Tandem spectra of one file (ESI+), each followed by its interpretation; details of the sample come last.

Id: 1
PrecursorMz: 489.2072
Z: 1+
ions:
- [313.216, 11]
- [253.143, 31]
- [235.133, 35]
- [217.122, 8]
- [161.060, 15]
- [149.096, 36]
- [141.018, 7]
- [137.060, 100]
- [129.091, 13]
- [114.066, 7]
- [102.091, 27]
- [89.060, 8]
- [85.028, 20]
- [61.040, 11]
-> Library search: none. Formula: undetermined. Low-mass fragments fit 149.096 C10H13O+, 129.091 C7H13O2+, 102.091 C5H12NO+, 89.060 C4H9O2+, 85.028 C4H5O2+. RT 3.6 min.

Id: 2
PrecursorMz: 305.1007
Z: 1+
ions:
- [241.086, 41, "C15H13O3+"]
- [227.128, 85]
- [209.117, 48]
- [189.091, 41, "C12H13O2+"]
- [187.075, 37, "C12H11O2+"]
- [185.117, 43]
- [180.102, 100]
- [177.091, 100, "C11H13O2+"]
- [167.106, 59]
- [162.022, 40]
- [149.096, 28, "C10H13O+"]
- [130.050, 46]
- [121.101, 36, "C9H13+"]
- [97.028, 24, "C5H5O2+"]
-> Tentative composition C16H17O6+. RT 3.4 min.

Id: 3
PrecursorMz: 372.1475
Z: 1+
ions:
- [197.117, 42, "C11H17O3+"]
- [197.081, 44, "C10H13O4+"]
- [161.060, 34, "C10H9O2+"]
- [151.075, 80, "C9H11O2+"]
- [149.133, 100, "C11H17+"]
- [121.101, 19, "C9H13+"]
- [107.086, 35, "C8H11+"]
- [99.081, 26, "C6H11O+"]
- [93.070, 42, "C7H9+"]
- [85.028, 38, "C4H5O2+"]
- [81.070, 37, "C6H9+"]
- [79.054, 21, "C6H7+"]
- [71.086, 21, "C5H11+"]
- [67.055, 21, "C5H7+"]
-> Likely formula C17H25NO6S ([M+H]+, ion C17H26NO6S+). RT 3.3 min.
Structure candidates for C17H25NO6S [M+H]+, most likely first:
  Cc1c(O)cc2c(c1C)OC(C)(CCC(=O)NCCS(=O)(=O)O)CC2 (in silico), p=0.21
  something else, p=0.79

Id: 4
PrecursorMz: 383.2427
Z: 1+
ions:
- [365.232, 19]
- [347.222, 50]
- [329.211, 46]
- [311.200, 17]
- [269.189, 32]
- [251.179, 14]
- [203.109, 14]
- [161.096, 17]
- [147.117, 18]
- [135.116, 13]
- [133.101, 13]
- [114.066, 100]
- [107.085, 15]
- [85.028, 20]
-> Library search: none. Candidate ion formulas, none certain: C22H31N4O2+, score 0.15. Precursor loses H2O to 365.232, 2 H2O to 347.222, 3 H2O to 329.211. Low-mass fragments fit 147.117 C11H15+, 135.116 C10H15+, 133.101 C10H13+, 114.066 C4H8N3O+, 107.085 C8H11+, 85.028 C4H5O2+. RT 3.2 min.

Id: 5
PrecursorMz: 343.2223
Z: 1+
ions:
- [343.224, 61, "C17H31N2O5+ precursor"]
- [181.122, 8, "C11H17O2+"]
- [163.112, 6, "C11H15O+"]
- [158.096, 29, "C11H12N+"]
- [144.102, 9, "C7H14NO2+"]
- [135.117, 6, "C10H15+"]
- [123.117, 7, "C9H15+"]
- [121.101, 5, "C9H13+"]
- [95.085, 8, "C7H11+"]
- [93.070, 7, "C7H9+"]
- [85.028, 100, "C4H5O2+"]
- [81.070, 12, "C6H9+"]
- [71.049, 15, "C4H7O+"]
- [60.081, 21, "C3H10N+"]
-> Likely formula C17H30N2O5 ([M+H]+, ion C17H31N2O5+). RT 3.3 min.

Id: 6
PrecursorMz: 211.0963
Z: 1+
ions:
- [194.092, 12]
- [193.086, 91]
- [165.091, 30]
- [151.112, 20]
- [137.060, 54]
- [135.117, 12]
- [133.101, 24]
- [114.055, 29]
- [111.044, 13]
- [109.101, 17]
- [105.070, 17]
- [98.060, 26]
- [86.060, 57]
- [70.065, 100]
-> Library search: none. Formula: undetermined. Precursor loses H2O to 193.086, CH2O2 to 165.091. Low-mass fragments fit 151.112 C10H15O+, 135.117 C10H15+, 133.101 C10H13+, 111.044 C6H7O2+, 109.101 C8H13+, 105.070 C8H9+, 86.060 C4H8NO+, 70.065 C4H8N+. RT 3.3 min.

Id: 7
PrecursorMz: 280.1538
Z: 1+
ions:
- [280.155, 27, "C15H22NO4+ precursor"]
- [239.034, 5]
- [221.081, 21, "C12H13O4+"]
- [216.102, 14, "C13H14NO2+"]
- [197.012, 8]
- [166.086, 6, "C9H12NO2+"]
- [137.060, 7, "C8H9O2+"]
- [123.117, 4, "C9H15+"]
- [120.081, 22, "C8H10N+"]
- [119.049, 14, "C8H7O+"]
- [87.044, 6, "C4H7O2+"]
- [85.028, 100, "C4H5O2+"]
- [81.070, 12, "C6H9+"]
- [67.055, 5, "C5H7+"]
-> Likely formula C15H22NO4 ([M]+, ion C15H22NO4+). RT 2.8 min.

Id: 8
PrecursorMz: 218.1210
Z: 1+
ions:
- [201.164, 4]
- [201.095, 4]
- [176.071, 9]
- [159.117, 4]
- [125.096, 45, "C8H13O+"]
- [123.080, 6, "C8H11O+"]
- [97.101, 7, "C7H13+"]
- [95.086, 8, "C7H11+"]
- [95.049, 4]
- [81.070, 10, "C6H9+"]
- [79.054, 4]
- [76.022, 100, "C2H6NS+"]
- [55.055, 13, "C4H7+"]
- [55.018, 25, "C3H3O+"]
-> Likely formula C10H19NO2S ([M+H]+, ion C10H20NO2S+). RT 2.8 min.

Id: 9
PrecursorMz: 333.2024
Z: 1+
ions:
- [333.201, 9, "C15H29N2O6+ precursor"]
- [273.159, 8]
- [129.118, 18]
- [128.115, 34]
- [127.112, 49, "C8H15O+"]
- [111.108, 22]
- [110.104, 65]
- [109.101, 100, "C8H13+"]
- [86.032, 7]
- [85.028, 35, "C4H5O2+"]
- [81.070, 7, "C6H9+"]
- [68.058, 14]
- [67.055, 33, "C5H7+"]
- [60.081, 21, "C3H10N+"]
-> Tentative composition C15H29N2O6+. RT 3.6 min.

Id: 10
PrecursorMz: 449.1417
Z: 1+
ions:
- [449.142, 89, "C20H26NaO10+ precursor"]
- [291.122, 9]
- [273.109, 100, "C14H18NaO4+"]
- [219.175, 9, "C15H23O+"]
- [219.138, 9, "C14H19O2+"]
- [199.021, 11, "C6H8NaO6+"]
- [195.102, 17, "C11H15O3+"]
- [149.096, 9, "C10H13O+"]
- [141.018, 10, "C6H5O4+"]
- [125.096, 10, "C8H13O+"]
- [121.101, 12, "C9H13+"]
- [107.086, 9, "C8H11+"]
- [93.070, 9, "C7H9+"]
- [61.040, 35]
-> Likely formula C20H26O10 ([M+Na]+, ion C20H26NaO10+). A better scan would help confirm this. RT 3.2 min.

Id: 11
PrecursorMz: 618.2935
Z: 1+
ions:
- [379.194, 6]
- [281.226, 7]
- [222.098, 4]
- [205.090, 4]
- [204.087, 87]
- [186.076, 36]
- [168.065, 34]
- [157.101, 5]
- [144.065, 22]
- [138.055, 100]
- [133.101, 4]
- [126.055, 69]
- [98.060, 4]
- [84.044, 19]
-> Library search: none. Formula: undetermined. Low-mass fragments fit 168.065 C8H10NO3+, 157.101 C12H13+, 144.065 C6H10NO3+, 138.055 C7H8NO2+, 126.055 C6H8NO2+, 84.044 C4H6NO+. RT 3.5 min.

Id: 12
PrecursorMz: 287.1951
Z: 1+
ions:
- [271.136, 47]
- [211.133, 26, "C12H19O3+"]
- [193.122, 71, "C12H17O2+"]
- [182.154, 67, "C11H20NO+"]
- [175.112, 50, "C12H15O+"]
- [151.112, 25, "C10H15O+"]
- [147.117, 37, "C11H15+"]
- [135.080, 29, "C9H11O+"]
- [133.101, 53, "C10H13+"]
- [133.065, 20, "C9H9O+"]
- [131.085, 17, "C10H11+"]
- [129.102, 22, "C6H13N2O+"]
- [95.049, 17, "C6H7O+"]
- [84.081, 100, "C5H10N+"]
-> Likely formula C14H26N2O4 ([M+H]+, ion C14H27N2O4+). A better scan would help confirm this. RT 3.2 min.
Structure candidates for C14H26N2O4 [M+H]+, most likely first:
  CCCCCC(=O)NCCCCC(NC(C)=O)C(=O)O (in silico), p=0.16
  something else, p=0.84

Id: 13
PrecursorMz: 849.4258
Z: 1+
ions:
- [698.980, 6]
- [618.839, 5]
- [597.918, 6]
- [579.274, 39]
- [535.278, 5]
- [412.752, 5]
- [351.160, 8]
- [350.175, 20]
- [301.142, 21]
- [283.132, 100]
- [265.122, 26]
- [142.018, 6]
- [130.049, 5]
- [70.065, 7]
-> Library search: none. Formula: undetermined. Low-mass fragments fit 130.049 C5H8NO3+, 70.065 C4H8N+. RT 3.2 min.

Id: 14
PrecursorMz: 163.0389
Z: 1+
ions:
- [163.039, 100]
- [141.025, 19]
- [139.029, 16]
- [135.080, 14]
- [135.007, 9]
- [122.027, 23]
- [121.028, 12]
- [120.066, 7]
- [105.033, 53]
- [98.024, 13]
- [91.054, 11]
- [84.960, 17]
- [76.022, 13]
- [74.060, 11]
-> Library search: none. Formula: undetermined. Precursor loses C2H4 to 135.007, C2H2O to 121.028. Low-mass fragments fit 91.054 C7H7+, 74.060 C3H8NO+. RT 3.3 min.

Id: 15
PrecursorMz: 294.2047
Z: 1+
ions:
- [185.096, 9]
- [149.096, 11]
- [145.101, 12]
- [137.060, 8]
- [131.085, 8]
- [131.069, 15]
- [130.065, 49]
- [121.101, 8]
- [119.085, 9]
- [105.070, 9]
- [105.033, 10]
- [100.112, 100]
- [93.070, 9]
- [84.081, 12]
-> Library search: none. Candidate ion formulas, none certain: C17H28NO3+, score 0.26. Low-mass fragments fit 149.096 C10H13O+, 145.101 C11H13+, 131.085 C10H11+, 121.101 C9H13+, 119.085 C9H11+, 105.070 C8H9+, 100.112 C6H14N+, 93.070 C7H9+, 84.081 C5H10N+. RT 3.6 min.

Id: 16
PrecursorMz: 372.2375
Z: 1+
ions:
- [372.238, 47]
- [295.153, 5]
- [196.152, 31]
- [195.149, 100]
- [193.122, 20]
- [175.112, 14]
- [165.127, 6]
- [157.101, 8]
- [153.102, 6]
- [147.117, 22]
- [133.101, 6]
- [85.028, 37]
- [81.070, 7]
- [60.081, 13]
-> The ion is C19H34NO6+. RT 3.6 min.

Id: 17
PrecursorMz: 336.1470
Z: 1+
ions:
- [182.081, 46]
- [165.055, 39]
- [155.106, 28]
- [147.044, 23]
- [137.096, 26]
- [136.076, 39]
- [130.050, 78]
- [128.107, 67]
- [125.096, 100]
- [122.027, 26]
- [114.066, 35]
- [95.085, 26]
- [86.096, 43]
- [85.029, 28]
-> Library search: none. Formula: undetermined. Low-mass fragments fit 155.106 C9H15O2+, 137.096 C9H13O+, 136.076 C8H10NO+, 130.050 C5H8NO3+, 128.107 C7H14NO+, 125.096 C8H13O+, 114.066 C4H8N3O+, 95.085 C7H11+, 86.096 C5H12N+, 85.029 C4H5O2+. RT 2.9 min.

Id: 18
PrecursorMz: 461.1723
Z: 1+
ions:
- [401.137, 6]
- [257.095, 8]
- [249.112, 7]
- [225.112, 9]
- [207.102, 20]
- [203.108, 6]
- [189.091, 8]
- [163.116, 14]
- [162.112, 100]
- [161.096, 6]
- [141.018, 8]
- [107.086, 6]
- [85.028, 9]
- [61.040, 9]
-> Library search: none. Formula: undetermined. Low-mass fragments fit 162.112 C7H16NO3+, 107.086 C8H11+, 85.028 C4H5O2+. RT 3.3 min.

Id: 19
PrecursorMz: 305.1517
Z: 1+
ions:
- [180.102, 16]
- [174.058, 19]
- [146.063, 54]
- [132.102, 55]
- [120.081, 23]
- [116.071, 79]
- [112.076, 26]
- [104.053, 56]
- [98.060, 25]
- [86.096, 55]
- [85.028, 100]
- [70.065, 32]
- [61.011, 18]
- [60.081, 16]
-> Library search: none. Candidate ion formulas, none certain: C13H25N2O4S+, score 0.41. Low-mass fragments fit 132.102 C6H14NO2+, 120.081 C8H10N+, 116.071 C5H10NO2+, 112.076 C6H10NO+, 98.060 C5H8NO+, 86.096 C5H12N+, 85.028 C4H5O2+, 70.065 C4H8N+, 60.081 C3H10N+. RT 3.1 min.

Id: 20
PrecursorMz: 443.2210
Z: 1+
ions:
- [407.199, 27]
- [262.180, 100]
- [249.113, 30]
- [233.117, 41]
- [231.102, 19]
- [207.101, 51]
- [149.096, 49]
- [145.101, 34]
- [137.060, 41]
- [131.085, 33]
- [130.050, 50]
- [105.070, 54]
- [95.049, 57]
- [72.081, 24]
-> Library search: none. Candidate ion formulas, none certain: C21H35N2O6S+, score 0.40. Precursor loses 2 H2O to 407.199. Low-mass fragments fit 149.096 C10H13O+, 145.101 C11H13+, 131.085 C10H11+, 130.050 C5H8NO3+, 105.070 C8H9+, 95.049 C6H7O+, 72.081 C4H10N+. RT 3.3 min.

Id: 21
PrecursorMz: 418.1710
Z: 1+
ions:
- [225.112, 100, "C12H17O4+"]
- [207.102, 50, "C12H15O3+"]
- [206.126, 79]
- [205.122, 48, "C13H17O2+"]
- [165.091, 52, "C10H13O2+"]
- [163.112, 40, "C11H15O+"]
- [161.096, 64, "C11H13O+"]
- [160.120, 56]
- [159.117, 48, "C12H15+"]
- [141.018, 30, "C6H5O4+"]
- [133.101, 45, "C10H13+"]
- [119.085, 40, "C9H11+"]
- [107.085, 31, "C8H11+"]
- [85.028, 41, "C4H5O2+"]
-> Likely formula C18H24O10 ([M+NH4]+, ion C18H28NO10+). A better scan would help confirm this. RT 3.2 min.

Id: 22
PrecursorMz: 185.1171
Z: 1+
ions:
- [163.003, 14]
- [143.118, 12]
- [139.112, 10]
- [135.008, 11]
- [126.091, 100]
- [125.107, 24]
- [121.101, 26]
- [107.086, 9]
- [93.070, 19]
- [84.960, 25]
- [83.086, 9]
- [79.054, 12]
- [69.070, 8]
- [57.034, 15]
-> The ion is C10H17O3+. A better scan would help confirm this. Much of the strong signal is not assigned to this ion. RT 3.5 min.

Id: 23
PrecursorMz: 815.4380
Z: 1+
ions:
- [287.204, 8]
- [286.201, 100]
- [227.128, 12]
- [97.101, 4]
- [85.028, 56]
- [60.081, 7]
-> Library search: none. Formula: undetermined. Low-mass fragments fit 85.028 C4H5O2+, 60.081 C3H10N+. RT 3.4 min.

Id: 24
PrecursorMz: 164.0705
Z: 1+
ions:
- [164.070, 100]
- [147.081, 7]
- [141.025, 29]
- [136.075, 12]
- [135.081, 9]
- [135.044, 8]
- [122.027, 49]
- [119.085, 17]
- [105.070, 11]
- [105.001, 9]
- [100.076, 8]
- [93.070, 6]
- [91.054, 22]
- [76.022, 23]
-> Likely formula C9H9NO2 ([M+H]+, ion C9H10NO2+). RT 2.7 min.

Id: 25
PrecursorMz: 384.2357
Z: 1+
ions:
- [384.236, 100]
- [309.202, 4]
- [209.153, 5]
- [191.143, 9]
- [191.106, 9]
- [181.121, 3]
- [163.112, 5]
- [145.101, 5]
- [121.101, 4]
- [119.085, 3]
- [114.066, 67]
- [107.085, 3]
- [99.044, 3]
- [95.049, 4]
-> The ion is C18H35NNaO6+. Another ion of the same compound would help confirm this. RT 3.4 min.

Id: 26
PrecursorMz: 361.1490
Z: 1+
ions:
- [247.132, 4, "C15H19O3+"]
- [231.032, 18]
- [185.117, 100, "C10H17O3+"]
- [151.075, 15, "C9H11O2+"]
- [149.096, 6, "C10H13O+"]
- [141.018, 8, "C6H5O4+"]
- [125.096, 7, "C8H13O+"]
- [121.101, 7, "C9H13+"]
- [119.085, 6, "C9H11+"]
- [111.044, 8, "C6H7O2+"]
- [101.023, 10, "C4H5O3+"]
- [93.070, 5, "C7H9+"]
- [85.028, 10, "C4H5O2+"]
- [81.070, 5, "C6H9+"]
-> Likely formula C16H24O9 ([M+H]+, ion C16H25O9+). RT 3.5 min.

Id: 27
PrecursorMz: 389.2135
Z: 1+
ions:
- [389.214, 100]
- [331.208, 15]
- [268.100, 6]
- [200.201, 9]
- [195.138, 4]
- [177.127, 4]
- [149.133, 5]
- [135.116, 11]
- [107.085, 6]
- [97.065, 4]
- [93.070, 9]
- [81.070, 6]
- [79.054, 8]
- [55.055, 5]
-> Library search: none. Formula: undetermined. Low-mass fragments fit 149.133 C11H17+, 135.116 C10H15+, 107.085 C8H11+, 97.065 C6H9O+, 93.070 C7H9+, 81.070 C6H9+, 79.054 C6H7+, 55.055 C4H7+. RT 3.6 min.

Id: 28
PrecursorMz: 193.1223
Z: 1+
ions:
- [193.121, 26, "C12H17O2+ precursor"]
- [175.112, 33, "C12H15O+"]
- [147.117, 42, "C11H15+"]
- [135.044, 33, "C8H7O2+"]
- [133.101, 100, "C10H13+"]
- [133.065, 17, "C9H9O+"]
- [131.086, 15, "C10H11+"]
- [119.085, 24, "C9H11+"]
- [119.049, 33, "C8H7O+"]
- [105.070, 42, "C8H9+"]
- [105.034, 77, "C7H5O+"]
- [97.065, 18, "C6H9O+"]
- [93.070, 22, "C7H9+"]
- [91.054, 28, "C7H7+"]
-> [M+H-H2O]+ of C12H18O3; probably Jasmonic acid, CCC=CCC1C(=O)CCC1CC(=O)O or a near isomer. RT 2.7 min.
Structure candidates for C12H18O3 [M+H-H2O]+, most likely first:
  Jasmonic acid, CCC=CCC1C(=O)CCC1CC(=O)O, p=0.44
  something else, p=0.56

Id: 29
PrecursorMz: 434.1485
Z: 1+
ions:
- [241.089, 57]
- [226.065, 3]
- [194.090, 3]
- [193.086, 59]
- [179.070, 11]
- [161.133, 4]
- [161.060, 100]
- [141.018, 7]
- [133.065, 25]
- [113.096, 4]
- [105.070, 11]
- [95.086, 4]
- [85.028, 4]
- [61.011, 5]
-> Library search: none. Formula: undetermined. Low-mass fragments fit 105.070 C8H9+. RT 3.7 min.

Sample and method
Organism or sample type: Homo sapiens
Acquired on: Q Exactive
Clinical group: no diabetes, overweight
Method: C18 RP-UHPLC, positive mode, Q Exactive
Material: urine
Project: IIN - Seed Urine Data
